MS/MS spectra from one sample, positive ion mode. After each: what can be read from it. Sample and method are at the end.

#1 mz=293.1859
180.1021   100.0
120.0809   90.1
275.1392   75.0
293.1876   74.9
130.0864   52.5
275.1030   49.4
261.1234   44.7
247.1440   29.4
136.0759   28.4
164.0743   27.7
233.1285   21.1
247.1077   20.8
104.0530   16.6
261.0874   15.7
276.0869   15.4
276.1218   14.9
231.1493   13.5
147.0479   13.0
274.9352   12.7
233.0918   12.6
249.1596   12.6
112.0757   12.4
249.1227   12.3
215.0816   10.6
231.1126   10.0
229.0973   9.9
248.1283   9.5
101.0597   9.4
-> Best ion formula, uncertain: C16H25N2O3+. Estimated probability 0.72. tR 7.7 min.
Annotated peaks: 293.1876 precursor; 249.1596 C14H21N2O2+ loss of C2H4O; 249.1227 C13H17N2O3+ loss of C3H8; 248.1283 C14H18NO3+ loss of C2H7N; 247.1440 C14H19N2O2+ loss of C2H6O; 233.1285 C13H17N2O2+ loss of C3H8O; 231.1493 C14H19N2O+ loss of C2H6O2; 231.1126 C13H15N2O2+ loss of C3H10O; 180.1021 C10H14NO2+; 136.0759 C8H10NO+; 130.0864 C6H12NO2+; 120.0809 C8H10N+; 112.0757 C6H10NO+; 101.0597 C5H9O2+

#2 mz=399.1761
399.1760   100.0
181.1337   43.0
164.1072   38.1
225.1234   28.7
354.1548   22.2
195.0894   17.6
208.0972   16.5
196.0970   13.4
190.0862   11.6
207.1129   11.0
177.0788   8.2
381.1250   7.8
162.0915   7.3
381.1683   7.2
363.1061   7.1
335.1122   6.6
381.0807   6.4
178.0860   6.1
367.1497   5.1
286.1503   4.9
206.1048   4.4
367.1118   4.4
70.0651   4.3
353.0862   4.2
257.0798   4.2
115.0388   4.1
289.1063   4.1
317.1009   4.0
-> Best ion formula, uncertain: C18H27N2O8+. Estimated probability 0.72. tR 7.7 min.
Annotated peaks: 399.1760 precursor; 367.1497 C17H23N2O7+ loss of CH4O; 354.1548 C17H24NO7+ loss of CH3NO; 335.1122 C17H19O7+ loss of CH8N2O; 289.1063 C16H17O5+; 225.1234 C11H17N2O3+; 208.0972 C11H14NO3+; 207.1129 C11H15N2O2+; 206.1048 C11H14N2O2+•; 196.0970 C10H14NO3+; 195.0894 C10H13NO3+•; 190.0862 C11H12NO2+; 181.1337 C10H17N2O+; 178.0860 C10H12NO2+; 177.0788 C10H11NO2+•; 164.1072 C10H14NO+; 162.0915 C10H12NO+; 115.0388 C5H7O3+; 70.0651 C4H8N+

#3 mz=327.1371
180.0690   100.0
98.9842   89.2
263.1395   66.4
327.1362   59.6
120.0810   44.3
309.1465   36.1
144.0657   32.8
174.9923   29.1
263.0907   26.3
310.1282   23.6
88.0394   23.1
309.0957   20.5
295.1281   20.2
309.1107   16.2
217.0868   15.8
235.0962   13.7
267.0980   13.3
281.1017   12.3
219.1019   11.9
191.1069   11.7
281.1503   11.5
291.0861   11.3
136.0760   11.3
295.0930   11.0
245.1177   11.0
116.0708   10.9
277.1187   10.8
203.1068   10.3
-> By mass alone: 144.0657 C6H10NO3+, 136.0760 C8H10NO+, 120.0810 C8H10N+, 116.0708 C5H10NO2+, 88.0394 C3H6NO2+. Commonly read as 120.0810 (phenylalanine immonium), though other structures fit. Formula: undetermined. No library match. tR 7.7 min.

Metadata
Listed for the study as a whole: Synechococcus, environmental samples
Acquired on: Q Exactive HF
Preparation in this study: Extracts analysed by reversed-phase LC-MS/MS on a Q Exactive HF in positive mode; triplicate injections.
Method: positive mode LC-MS/MS, Q Exactive HF
Data set: DOM Interlab-LCMS 2021 - Lab24
Tags: InterLab Study, DOM
